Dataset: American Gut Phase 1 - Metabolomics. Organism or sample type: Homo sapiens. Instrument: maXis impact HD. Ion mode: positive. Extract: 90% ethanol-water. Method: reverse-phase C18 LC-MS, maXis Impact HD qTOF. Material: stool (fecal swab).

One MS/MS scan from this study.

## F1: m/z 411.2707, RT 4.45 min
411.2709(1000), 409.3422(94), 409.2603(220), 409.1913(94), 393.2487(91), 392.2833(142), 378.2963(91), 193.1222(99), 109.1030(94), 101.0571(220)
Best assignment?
No confident match or formula.
